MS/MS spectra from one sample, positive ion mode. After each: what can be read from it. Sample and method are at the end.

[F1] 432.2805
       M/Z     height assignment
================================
    85.030         54
    87.045        107  C4H7O2+
    89.060       1000  C4H9O2+
    90.065         53
    97.030         66
   115.040         70  C5H7O3+
   123.044         79  C7H7O2+
   127.040         49
   133.086        737
   134.089         70
   145.051         49
   151.039        102  C8H7O3+
   153.057         61
   167.072         54
   177.112        215 C8H17O4+
   178.118         41
   181.049        154  C9H9O4+
   185.081        138 C9H13O4+
   221.084         54
   221.142         43
   249.112        114
   303.086        221
   320.103         68
   371.233         44
   375.123         42
   403.146         49
   415.254        222 C18H39O10+ (loss of NH3)
   416.263         55
What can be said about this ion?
[M+NH4]+ of C18H38O10; best candidate, uncertain: Nonaethylene glycol, OCCOCCOCCOCCOCCOCCOCCOCCOCCO. Likely class: Organooxygen compounds. A better scan would help confirm this. It comes off at 2.3 min.
Possible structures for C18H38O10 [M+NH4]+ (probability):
Nonaethylene glycol, OCCOCCOCCOCCOCCOCCOCCOCCOCCO 0.68
other 0.32

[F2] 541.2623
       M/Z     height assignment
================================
    85.029         11  C4H5O2+
    89.061          8
   137.060         16  C8H9O2+
   151.039         92  C8H7O3+
   152.045          8
   167.073         10
   169.051         11
   179.072          7
   181.049        118  C9H9O4+
   182.053         12
   185.044          8  C8H9O5+
   199.062          6
   217.087          9 C13H13O3+
   219.101         25 C13H15O3+
   220.105         11
   234.086         12
   235.097         12 C13H15O4+
   249.116          7
   267.088          7
   313.108          7
   325.097          7
   329.083         21
   345.139          6 C12H25O11+ (loss of C10H21KO)
   397.154         10
   479.187         27
   480.200          6
   481.167         12
   541.261       1000 C22H46KO12+ (precursor)
Annotation?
[M+K]+ of C22H46O12, probably undecaethylene glycol, OCCOCCOCCOCCOCCOCCOCCOCCOCCOCCOCCO. Likely class: Organooxygen compounds. This ion alone may not settle the call. It comes off at 2.3 min.

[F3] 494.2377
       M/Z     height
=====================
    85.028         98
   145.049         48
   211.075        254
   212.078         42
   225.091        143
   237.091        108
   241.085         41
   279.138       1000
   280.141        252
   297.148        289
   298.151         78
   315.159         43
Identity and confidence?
Likely formula C25H32O9 ([M+NH4]+, ion C25H36NO9+). It comes off at 2.4 min.

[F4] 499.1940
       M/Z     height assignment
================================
    85.029         14  C4H5O2+
    97.029         13  C5H5O2+
   109.030          9
   121.029         16  C7H5O2+
   127.039         16  C6H7O3+
   137.061          8
   140.070         12
   143.072          9
   151.039         29  C8H7O3+
   153.018        111  C7H5O4+
   153.057         12
   154.023         10
   155.036         39
   171.029         19  C7H7O5+
   181.049         16  C9H9O4+
   185.045         11  C8H9O5+
   185.081         39 C9H13O4+
   209.168          8
   297.061         15 C13H13O8+
   321.139          9
   322.254          9
   336.139          8
   337.139         13
   435.332         19
   436.345         12
   453.343         40
   454.345         22
   499.193       1000 C25H32NaO9+ (precursor)
Identity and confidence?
Likely formula C25H32O9 ([M+Na]+, ion C25H32NaO9+). A better scan would help confirm this. It comes off at 2.4 min.

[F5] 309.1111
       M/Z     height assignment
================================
    99.044         43  C5H7O2+
   211.075       1000 C14H11O2+ (loss of C5H6O2)
   212.078        180
   223.075         54 C15H11O2+ (loss of C4H6O2)
   225.091        361 C15H13O2+ (loss of C4H4O2)
   226.094         65
   245.096         63 C18H13O+ (loss of CH2O2 + H2O)
   249.090         74 C17H13O2+ (loss of C2H4O2)
   263.106        268 C18H15O2+ (loss of CH2O2)
   264.109         61
   273.090         75 C19H13O2+ (loss of 2 H2O)
   291.101        190 C19H15O3+ (loss of H2O)
   292.104         44
   309.111         65 C19H17O4+ (precursor)
Best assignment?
Tentative composition C19H17O4+. It comes off at 2.4 min.
Possible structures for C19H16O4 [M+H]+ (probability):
O=C1C=Cc2ccc(O)c(c2)-c2cc(ccc2O)CCC(=O)C1 (in silico) 0.07
O=C1C=CC(=O)Cc2ccc(O)c(c2)-c2cc(ccc2O)CC1 (in silico) 0.04
other 0.89

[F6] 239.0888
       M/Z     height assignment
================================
    81.070         26 C6H9+ (loss of C4H7NaO5)
    83.050         27 C5H7O+ (loss of C5H9NaO4)
    89.060         54 C4H9O2+ (loss of C6H7NaO3)
    93.070         40 C7H9+ (loss of C3H7NaO5)
    95.050         83 C6H7O+ (loss of C4H9NaO4)
    95.086         36 C7H11+ (loss of C3H5NaO5)
    99.044        331 C5H7O2+ (loss of C5H9NaO3)
   107.086        127 C8H11+ (loss of C2H5NaO5)
   109.065         51 C7H9O+ (loss of C3H7NaO4)
   111.081         46 C7H11O+ (loss of C3H5NaO4)
   119.087         29
   123.081         52 C8H11O+ (loss of C2H5NaO4)
   125.096        130 C8H13O+ (loss of C2H3NaO4)
   133.103         35
   135.082         41
   137.096         34 C9H13O+ (loss of CH3NaO4)
   140.047         32
   153.091         68 C9H13O2+ (loss of CH3NaO3)
   155.070         29 C8H11O3+ (loss of C2H5NaO2)
   161.098         38
   163.112         32
   165.091         26 C10H13O2+ (loss of H3NaO3)
   179.106         31
   181.089         25
   217.074         65
   221.117         49
   235.086         30
   239.089       1000 C10H16NaO5+ (precursor)
What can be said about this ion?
Likely formula C10H16O5 ([M+Na]+, ion C10H16NaO5+). It comes off at 2.4 min.

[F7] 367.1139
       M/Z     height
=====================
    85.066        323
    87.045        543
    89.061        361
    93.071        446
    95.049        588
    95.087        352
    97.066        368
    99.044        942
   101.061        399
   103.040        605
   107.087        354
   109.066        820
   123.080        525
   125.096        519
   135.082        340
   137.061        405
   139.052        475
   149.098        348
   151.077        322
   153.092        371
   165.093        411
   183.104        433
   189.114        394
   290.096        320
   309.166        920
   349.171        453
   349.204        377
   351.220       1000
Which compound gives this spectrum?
Fragments with one fitting formula: 125.096 C8H13O+, 123.080 C8H11O+, 99.044 C5H7O2+, 95.049 C6H7O+. It comes off at 2.4 min.

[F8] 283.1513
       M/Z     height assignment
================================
    89.060        170 C4H9O2+ (loss of C9H15NaO3)
    93.070         67 C7H9+ (loss of C6H15NaO5)
    95.050         97 C6H7O+ (loss of C7H17NaO4)
    99.044        153 C5H7O2+ (loss of C8H17NaO3)
   107.086         55 C8H11+ (loss of C5H13NaO5)
   109.065         93 C7H9O+ (loss of C6H15NaO4)
   119.086         63 C9H11+ (loss of C4H13NaO5)
   121.029        142 C7H5O2+ (loss of C6H19NaO3)
   123.042        130 C5H8NaO2+ (loss of C8H16O3)
   123.081         70 C8H11O+ (loss of C5H13NaO4)
   125.060         64 C7H9O2+ (loss of C6H15NaO3)
   125.096         67 C8H13O+ (loss of C5H11NaO4)
   133.086         90
   137.096         75 C9H13O+ (loss of C4H11NaO4)
   139.075         65 C8H11O2+ (loss of C5H13NaO3)
   165.090        159 C8H14NaO2+ (loss of C5H10O3)
   167.069         60 C7H12NaO3+ (loss of C6H12O2)
   183.102         76 C10H15O3+ (loss of C3H9NaO2)
   189.091         57
   205.122         65 C13H17O2+ (loss of H7NaO3)
   207.101         75
   211.096         62
   225.111         90
   247.132         93
   251.125       1000 C12H20NaO4+ (loss of CH4O)
   252.128        160
   265.142        159 C13H22NaO4+ (loss of H2O)
   283.151        485 C13H24NaO5+ (precursor)
What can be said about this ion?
Likely formula C13H24O5 ([M+Na]+, ion C13H24NaO5+). A better scan would help confirm this. It comes off at 2.4 min.

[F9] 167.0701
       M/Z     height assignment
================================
    79.055         50 C6H7+ (loss of C3H4O3)
    81.070         55 C6H9+ (loss of C3H2O3)
    84.960        197
    93.034         26 C6H5O+ (loss of C3H6O2)
    93.070         69 C7H9+ (loss of C2H2O3)
    95.050         27 C6H7O+ (loss of C3H4O2)
    95.086         43 C7H11+ (loss of C2O3)
    97.065         25 C6H9O+ (loss of C3H2O2)
   102.970         42
   105.070         31 C8H9+ (loss of CH2O3)
   107.049         24 C7H7O+ (loss of C2H4O2)
   107.086        132
   109.029         25 C6H5O2+ (loss of C3H6O)
   109.065         97 C7H9O+ (loss of C2H2O2)
   111.044        168 C6H7O2+ (loss of C3H4O)
   121.065         34 C8H9O+ (loss of CH2O2)
   121.101         71
   123.044         61 C7H7O2+ (loss of C2H4O)
   123.081         52 C8H11O+ (loss of CO2)
   125.060        111 C7H9O2+ (loss of C2H2O)
   125.096         29
   131.085         26
   141.054         86 C7H9O3+ (loss of C2H2)
   149.060         45 C9H9O2+ (loss of H2O)
   149.096         72
   151.039         40 C8H7O3+ (loss of CH4)
   152.049         29
   167.070       1000 C9H11O3+ (precursor)
What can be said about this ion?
Ion formula C9H11O3+; adduct and structure open. It comes off at 2.4 min.

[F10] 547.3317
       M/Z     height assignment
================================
    87.045        121  C4H7O2+
    89.060       1000 C4H9O2+ from *CCOCCO
    90.063         50
   103.039        124  C4H7O3+
   133.086        584
   134.089         44
   177.112        137 C8H17O4+ from *CCOCCOCCOCCO
Which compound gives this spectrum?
[M+H]+ of C24H50O13, probably dodecaethylene glycol, OCCOCCOCCOCCOCCOCCOCCOCCOCCOCCOCCOCCO. Likely class: Organooxygen compounds. It comes off at 2.4 min.
Possible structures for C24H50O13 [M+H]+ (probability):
dodecaethylene glycol, OCCOCCOCCOCCOCCOCCOCCOCCOCCOCCOCCOCCO 0.83
other 0.17

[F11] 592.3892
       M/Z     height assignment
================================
    87.045         96  C4H7O2+
    89.060       1000  C4H9O2+
    90.063         44
   131.070         47 C6H11O3+
   133.086        802
   134.089         67
   177.112        282 C8H17O4+
   221.138         54 C10H21O5+
   547.331        146 C24H51O13+ (loss of C2H7N)
   548.336         50
   592.390        142 C26H58NO13+ (precursor)
Which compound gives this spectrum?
Likely formula C26H54O13 ([M+NH4]+, ion C26H58NO13+). Likely class: Organooxygen compounds. It comes off at 2.4 min.
Possible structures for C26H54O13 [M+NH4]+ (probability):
CCOCCOCCOCCOCCOCCOCCOCCOCCOCCOCCOCCOCCO 0.43
OCCOCCOCCOCCOCCOCCCCOCCOCCOCCOCCOCCOCCO 0.05
other 0.52

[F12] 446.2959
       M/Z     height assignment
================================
    87.045         55  C4H7O2+
    89.060        869  C4H9O2+
   103.076       1000 C5H11O2+ from *CCOCCOC
   104.079         70
   133.086        594
   147.101        409 C7H15O3+ from *CCOCCOCCOC
   177.112        188 C8H17O4+
   181.049         61  C9H9O4+
   429.269        191 C19H41O10+ (loss of NH3)
   430.273         49
Annotation?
[M+NH4]+ of C19H40O10, probably nonaethylene glycol monomethyl ether, COCCOCCOCCOCCOCCOCCOCCOCCOCCO. It comes off at 2.4 min.
Possible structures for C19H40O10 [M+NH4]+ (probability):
nonaethylene glycol monomethyl ether, COCCOCCOCCOCCOCCOCCOCCOCCOCCO 0.73
other 0.27

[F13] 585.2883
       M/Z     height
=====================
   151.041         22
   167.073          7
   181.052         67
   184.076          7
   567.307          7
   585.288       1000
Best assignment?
Ion formula C24H50KO13+; adduct and structure open. This ion alone may not settle the call. It comes off at 2.4 min.

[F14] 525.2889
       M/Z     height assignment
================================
    85.030         11
   137.061         15
   151.039         46  C8H7O3+
   153.057         12
   155.072         12
   177.166         12
   181.049        266  C9H9O4+
   185.081         33 C9H13O4+
   199.063         16
   325.097         13
   525.288       1000 C22H46NaO12+ (precursor)
Identity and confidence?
[M+Na]+ of C22H46O12, probably undecaethylene glycol, OCCOCCOCCOCCOCCOCCOCCOCCOCCOCCOCCO. This ion alone may not settle the call. It comes off at 2.4 min.

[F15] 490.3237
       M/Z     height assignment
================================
    87.045        114  C4H7O2+
    89.060       1000  C4H9O2+
    90.063         50
   123.117         57   C9H15+
   127.039         48  C6H7O3+
   131.070         45 C6H11O3+
   133.086        737
   134.091         48
   145.052         41
   177.112        203 C8H17O4+
   181.050         40  C9H9O4+
   185.083         48
   216.123         85 C10H18NO4+
   221.138         41 C10H21O5+
   237.092         48
   258.134         66 C12H20NO5+
   276.144         92
   295.132         64
   473.295         80 C21H45O11+ (loss of NH3)
Which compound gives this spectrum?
Tentative composition C21H48NO11+. It comes off at 2.4 min.
Possible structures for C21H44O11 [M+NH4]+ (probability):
COCCOCCOCCOCCOCCOCCOCCOCCOCCOCCO 0.37
other 0.63

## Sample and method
Source given for the study: environmental samples
MS platform: Q Exactive
Study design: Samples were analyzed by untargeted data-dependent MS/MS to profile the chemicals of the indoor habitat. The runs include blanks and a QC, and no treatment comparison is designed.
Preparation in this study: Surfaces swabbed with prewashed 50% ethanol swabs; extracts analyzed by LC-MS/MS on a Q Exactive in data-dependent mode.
This injection: extract: 50% ethanol swab; material: surface swab; setting: roommates apartment
Study: MS Human Habitat Group 4
Accession: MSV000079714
